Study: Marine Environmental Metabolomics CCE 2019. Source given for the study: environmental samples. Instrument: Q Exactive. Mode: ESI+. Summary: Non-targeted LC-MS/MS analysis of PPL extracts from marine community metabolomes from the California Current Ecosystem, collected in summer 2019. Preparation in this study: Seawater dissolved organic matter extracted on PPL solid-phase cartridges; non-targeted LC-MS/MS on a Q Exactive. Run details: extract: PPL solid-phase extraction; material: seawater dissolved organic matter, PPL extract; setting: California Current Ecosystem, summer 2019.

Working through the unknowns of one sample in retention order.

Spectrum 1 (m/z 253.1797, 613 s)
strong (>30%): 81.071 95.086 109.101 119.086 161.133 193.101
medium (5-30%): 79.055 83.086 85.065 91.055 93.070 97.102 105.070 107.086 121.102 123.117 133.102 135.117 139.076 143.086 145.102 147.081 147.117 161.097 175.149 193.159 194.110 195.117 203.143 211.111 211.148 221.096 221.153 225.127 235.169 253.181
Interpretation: The ion is C15H25O3+. (p = 1.00).
Peak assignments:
  253.181 = precursor
  235.169 = C15H23O2+
  221.153 = C14H21O2+
  203.143 = C14H19O+
  193.159 = C13H21O+
  175.149 = C13H19+
  161.133 = C12H17+
  147.117 = C11H15+
  139.076 = C8H11O2+
  135.117 = C10H15+
  133.102 = C10H13+
  123.117 = C9H15+
  121.102 = C9H13+
  119.086 = C9H11+
  109.101 = C8H13+
  107.086 = C8H11+
  105.070 = C8H9+
  97.102 = C7H13+
  95.086 = C7H11+
  93.070 = C7H9+
  91.055 = C7H7+
  85.065 = C5H9O+
  83.086 = C6H11+
  81.071 = C6H9+
  79.055 = C6H7+

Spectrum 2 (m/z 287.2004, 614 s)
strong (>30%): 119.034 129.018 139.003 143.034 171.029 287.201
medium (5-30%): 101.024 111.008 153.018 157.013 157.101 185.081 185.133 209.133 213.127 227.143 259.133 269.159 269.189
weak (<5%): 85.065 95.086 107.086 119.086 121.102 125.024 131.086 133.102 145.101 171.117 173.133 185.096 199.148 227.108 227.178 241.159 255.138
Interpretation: The ion is C19H27O2+. This scan alone may not settle the call. Much of the strong signal is not assigned to this ion.

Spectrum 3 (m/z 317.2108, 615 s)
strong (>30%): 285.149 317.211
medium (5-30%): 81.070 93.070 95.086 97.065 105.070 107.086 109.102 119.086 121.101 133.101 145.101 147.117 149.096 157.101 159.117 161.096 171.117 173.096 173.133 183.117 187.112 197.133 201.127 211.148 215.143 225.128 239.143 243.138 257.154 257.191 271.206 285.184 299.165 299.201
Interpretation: The ion is C20H29O3+. (p = 1.00).
Peak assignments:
  317.211 = precursor
  299.201 = C20H27O2+
  271.206 = C19H27O+
  257.191 = C18H25O+
  257.154 = C17H21O2+
  239.143 = C17H19O+
  215.143 = C15H19O+
  211.148 = C16H19+
  201.127 = C14H17O+
  197.133 = C15H17+
  187.112 = C13H15O+
  183.117 = C14H15+
  173.133 = C13H17+
  171.117 = C13H15+
  161.096 = C11H13O+
  159.117 = C12H15+
  157.101 = C12H13+
  149.096 = C10H13O+
  147.117 = C11H15+
  145.101 = C11H13+
  133.101 = C10H13+
  121.101 = C9H13+
  119.086 = C9H11+
  109.102 = C8H13+
  107.086 = C8H11+
  105.070 = C8H9+
  97.065 = C6H9O+
  95.086 = C7H11+
  93.070 = C7H9+
  81.070 = C6H9+
